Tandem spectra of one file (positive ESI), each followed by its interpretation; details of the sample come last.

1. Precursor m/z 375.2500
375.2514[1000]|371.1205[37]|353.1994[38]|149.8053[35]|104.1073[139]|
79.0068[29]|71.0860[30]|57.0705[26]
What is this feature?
By mass alone: 104.1073 C5H14NO+, 71.0860 C5H11+, 57.0705 C4H9+. tR 6.9 min.

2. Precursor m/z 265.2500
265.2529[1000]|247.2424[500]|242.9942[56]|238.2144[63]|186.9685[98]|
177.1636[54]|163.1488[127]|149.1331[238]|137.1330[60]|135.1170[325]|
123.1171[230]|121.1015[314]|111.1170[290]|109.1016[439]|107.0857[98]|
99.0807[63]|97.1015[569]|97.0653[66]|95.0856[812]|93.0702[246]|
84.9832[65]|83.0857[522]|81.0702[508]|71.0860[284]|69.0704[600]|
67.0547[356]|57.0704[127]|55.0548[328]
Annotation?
By mass alone: 71.0860 C5H11+, 57.0704 C4H9+, 55.0548 C4H7+. Formula candidates: C16H34NaO+ (score 0.22, explains 84%). tR 6.9 min.

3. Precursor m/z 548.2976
548.2942[80] C24H48NNaO9P+ precursor|489.2865[99]|488.2837[293]|487.2805[36]|461.2649[226]|
443.2538[106] C21H41NaO6P+ (C3H7NO3 lost)|343.3136[22]|342.3094[78]|341.3055[177] C21H41O3+|207.9986[145] C3H8NNaO6P+|
195.0028[52] C3H9NaO6P+|184.0734[35]|176.9922[32]|146.9820[162] C2H5NaO4P+|120.9663[93]|
105.1105[224]|104.1072[1000] C5H14NO+|97.1014[20]|95.0859[30]|87.1000[41]|
86.0966[158] C5H12N+|81.0701[26]|71.0860[46] C5H11+|57.0704[48] C4H9+
Annotation?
Tentatively the lipid LPS 18:0 (C24H48NO9P, [M+Na]+). Estimated probability 0.65. tR 6.9 min.

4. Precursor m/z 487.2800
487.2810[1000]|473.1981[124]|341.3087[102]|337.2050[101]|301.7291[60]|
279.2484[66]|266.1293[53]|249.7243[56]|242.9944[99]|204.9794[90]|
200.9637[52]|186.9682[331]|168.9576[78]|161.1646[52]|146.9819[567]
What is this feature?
Tentative composition C23H45NaO7P+. A better scan would help confirm this. tR 6.9 min.

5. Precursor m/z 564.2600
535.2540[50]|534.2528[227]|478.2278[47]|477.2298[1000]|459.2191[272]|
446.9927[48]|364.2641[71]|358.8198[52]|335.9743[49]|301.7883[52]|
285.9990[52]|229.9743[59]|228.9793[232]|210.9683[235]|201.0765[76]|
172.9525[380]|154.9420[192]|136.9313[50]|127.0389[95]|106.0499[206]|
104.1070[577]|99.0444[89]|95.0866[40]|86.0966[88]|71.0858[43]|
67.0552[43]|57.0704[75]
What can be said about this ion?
By mass alone: 106.0499 C3H8NO3+, 104.1070 C5H14NO+, 99.0444 C5H7O2+, 86.0966 C5H12N+, 57.0704 C4H9+. Formula candidates: C27H43NNaO8S+ (score 0.12, explains 86%). tR 6.9 min.

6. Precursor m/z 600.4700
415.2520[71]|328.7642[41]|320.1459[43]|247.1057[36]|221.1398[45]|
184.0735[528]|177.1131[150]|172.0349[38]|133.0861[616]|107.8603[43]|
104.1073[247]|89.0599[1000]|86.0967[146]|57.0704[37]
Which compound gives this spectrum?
By mass alone: 133.0861 C6H13O3+, 104.1073 C5H14NO+, 89.0599 C4H9O2+, 86.0967 C5H12N+. tR 6.9 min.

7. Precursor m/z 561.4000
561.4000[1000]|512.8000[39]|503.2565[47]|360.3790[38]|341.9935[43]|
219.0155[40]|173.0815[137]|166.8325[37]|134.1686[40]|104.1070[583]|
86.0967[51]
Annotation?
By mass alone: 104.1070 C5H14NO+, 86.0967 C5H12N+. tR 6.9 min.

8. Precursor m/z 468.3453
449.3242[161]|447.3498[40]|425.3035[186] C21H46O6P+ (C2H5N lost)|393.2968[41]|327.3262[72] C21H43O2+ (C2H8NO4P lost)|
313.3292[258]|313.2740[57] C19H37O3+ (C4H14NO3P lost)|312.3267[61] C20H42NO+ (C3H9O5P lost)|296.3226[179]|295.3191[712]|
294.3148[161] C20H40N+ (C3H11O6P lost)|283.1752[299]|177.1127[165]|173.0212[112] C3H10O6P+|155.0110[281] C3H8O5P+|
142.0274[105] C2H9NO4P+|133.0863[610]|98.9844[319] H4O4P+|97.1016[42] C7H13+|89.0599[935]|
85.1015[152] C6H13+|85.0841[36]|84.0811[51] C5H10N+|75.0445[780] C3H7O2+|71.0859[344] C5H11+|
62.0606[1000] C2H8NO+|57.0705[339] C4H9+|57.0340[145] C3H5O+
Which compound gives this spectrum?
Tentatively the lipid LPE O-18:0 (C23H50NO6P, [M+H]+). Estimated probability 0.69. tR 7.0 min.

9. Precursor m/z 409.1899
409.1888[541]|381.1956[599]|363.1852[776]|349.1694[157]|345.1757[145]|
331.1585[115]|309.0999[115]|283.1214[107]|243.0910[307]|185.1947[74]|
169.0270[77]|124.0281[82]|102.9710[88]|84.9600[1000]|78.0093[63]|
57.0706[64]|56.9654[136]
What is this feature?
Reads as metal adduct ion. A better scan would help confirm this. Estimated probability 0.72. tR 7.0 min.

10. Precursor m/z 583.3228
346.9067[43]|341.3052[606] C21H41O3+|287.9567[44]|285.9627[223]|241.9733[50]|
229.9366[75]|199.9760[41]|155.0108[1000] C3H8O5P+|111.1178[40]|109.1014[72] C8H13+|
104.1069[62]|98.9845[230] H4O4P+|97.1016[62] C7H13+|95.0858[184] C7H11+|85.1015[66] C6H13+|
83.0862[47] C6H11+|81.0701[152] C6H9+|71.0860[144] C5H11+|67.0547[40] C5H7+|57.0703[65] C4H9+
Identity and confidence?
Tentatively the lipid LPI 18:0 (C27H53O12P, [M+H-H2O]+). A better scan would help confirm this. Estimated probability 0.70. tR 7.0 min.

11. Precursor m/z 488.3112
488.3117[48] C23H48NNaO6P+ precursor|446.2749[90]|445.2699[1000] C21H43NaO6P+ (C2H5N lost)|427.2595[99] C21H41NaO5P+ (C2H7NO lost)|422.1299[27]|
337.2070[37]|220.7470[30]|195.0031[44] C3H9NaO6P+|186.9681[106]|176.9926[394] C3H7NaO5P+|
146.9814[32]|145.9982[45] C2H6NNaO3P+|120.9666[40]|64.0905[25]
Annotation?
Probably LPE O-18:1, C23H48NO6P, as [M+Na]+. Estimated probability 0.72. tR 7.0 min.

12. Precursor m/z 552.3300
380.3187[28]|368.3251[48]|367.3214[273] C23H43O3+ (C3H8NO6P lost)|293.2839[74] C20H37O+|186.0786[53]|
185.0769[230]|184.0737[1000] C5H15NO4P+|173.0208[24]|155.0106[158] C3H8O5P+|125.0002[109] C2H6O4P+|
109.1016[27]|106.0499[229] C3H8NO3+|105.1105[200]|104.1072[905] C5H14NO+|98.9844[31]|
97.1015[51] C7H13+|95.0859[76] C7H11+|88.0395[268] C3H6NO2+|87.1002[55]|86.0967[219] C5H12N+|
83.0861[43] C6H11+|81.0702[63] C6H9+|69.0704[63] C5H9+|60.0813[67] C3H10N+|60.0449[25]|
57.0704[28]|57.0340[24]|55.0549[27]
Which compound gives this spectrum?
Tentatively the lipid LPS 20:1 (C26H50NO9P, [M+H]+). Estimated probability 0.61. tR 7.0 min.

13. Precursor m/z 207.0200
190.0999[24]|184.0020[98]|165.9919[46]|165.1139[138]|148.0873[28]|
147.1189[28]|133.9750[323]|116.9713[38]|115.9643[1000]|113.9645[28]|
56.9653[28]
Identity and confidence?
Reads as inorganic or metal-containing ion. A better scan would help confirm this. Estimated probability 0.78. tR 7.0 min.

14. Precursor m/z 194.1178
194.1178[1000] C11H16NO2+ precursor|188.9253[44]|170.9144[22]|148.9774[15]|135.0443[707] C8H7O2+ (C3H9N lost)|
107.0493[43] C7H7O+ (C4H9NO lost)|89.0600[21]|58.0657[211] C3H8N+ (C8H8O2 lost)
Identity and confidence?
Tentatively (4-carboxyphenyl)methyl-trimethylazanium, C[N+](C)(C)Cc1ccc(C(=O)O)cc1 (C11H16NO2, [M]+). Estimated probability 0.57. tR 7.1 min.
Structure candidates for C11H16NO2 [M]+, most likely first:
(4-carboxyphenyl)methyl-trimethylazanium, C[N+](C)(C)Cc1ccc(C(=O)O)cc1, p=57%
(3-carboxyphenyl)methyl-trimethylazanium, C[N+](C)(C)Cc1cccc(C(=O)O)c1, p=6%
other, p=37%

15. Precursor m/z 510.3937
510.3907[131] C26H57NO6P+ precursor|345.4223[37]|305.3195[32]|275.1305[36]|265.7010[33]|
184.0734[230] C5H15NO4P+|155.0106[121] C3H8O5P+|125.0001[67] C2H6O4P+|104.1073[1000] C5H14NO+|98.9846[46] H4O4P+|
89.0426[35]|88.0394[491] C3H6NO2+|86.0967[150] C5H12N+
What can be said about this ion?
Ion C26H57NO6P+, likely [M+H]+ of C26H56NO6P; structure open. Estimated probability 0.85. tR 7.1 min.

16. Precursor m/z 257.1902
257.1909[1000] C18H25O+ precursor|239.1800[139] C18H23+ (H2O lost)|185.1328[272] C14H17+ (C4H8O lost)|169.1017[98] C13H13+ (C5H12O lost)|159.1170[290] C12H15+ (C6H10O lost)|
157.1016[69] C12H13+ (C6H12O lost)|145.1014[265] C11H13+ (C7H12O lost)|143.0853[66] C11H11+ (C7H14O lost)|140.0688[510]|131.0857[122] C10H11+ (C8H14O lost)|
121.1011[64] C9H13+ (C9H12O lost)|117.0701[80] C9H9+ (C9H16O lost)|79.0705[64]|69.0702[49] C5H9+ (C13H16O lost)|67.9377[51]|
57.0341[70] C3H5O+
Identity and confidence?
Composition C18H25O+; not identified further. Estimated probability 1.00. tR 7.1 min.

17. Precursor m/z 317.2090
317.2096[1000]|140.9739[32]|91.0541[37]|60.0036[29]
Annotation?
Tentative composition C18H30NaO3+. tR 7.1 min.

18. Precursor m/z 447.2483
447.2489[1000] C20H41NaO7P+ precursor|353.2682[46] C19H38NaO4+ (CH3O3P lost)|313.2730[295] C19H37O3+ (CH4NaO4P lost)|223.8968[33]|209.0187[37] C4H11NaO6P+|
184.0739[66] C9H12O4+•|134.9820[398] CH5NaO4P+|98.8659[37]|88.0395[44]|85.1017[34] C6H13+|
81.0705[39] C6H9+|71.0861[62] C5H11+|57.0704[58] C4H9+
Identity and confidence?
[M+Na]+ of C20H41O7P; a weak lead is CCCCCCCCCCCCCCCC(=O)OCC(O)COP(=O)(O)OC or something close to it. Class: Glycerophospholipids. Estimated probability 0.56. tR 7.1 min.
Structure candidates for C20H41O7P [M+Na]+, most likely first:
CCCCCCCCCCCCCCCC(=O)OCC(O)COP(=O)(O)OC, p=56%
CCCCCCCCCCCCCCCC(=O)OC(CO)COP(=O)(O)OC (in silico), p=5%
other, p=39%

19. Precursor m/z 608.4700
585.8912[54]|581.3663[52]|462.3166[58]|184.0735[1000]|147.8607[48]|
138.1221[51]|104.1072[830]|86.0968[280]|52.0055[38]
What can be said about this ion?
By mass alone: 104.1072 C5H14NO+, 86.0968 C5H12N+. tR 7.2 min.

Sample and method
Organism or sample type: Mus musculus
Mass spectrometer: Q Exactive
Method: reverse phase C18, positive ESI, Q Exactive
Extract: methanol-water (1:1)
Data set: ABX 3D Mouse Plates 1-16
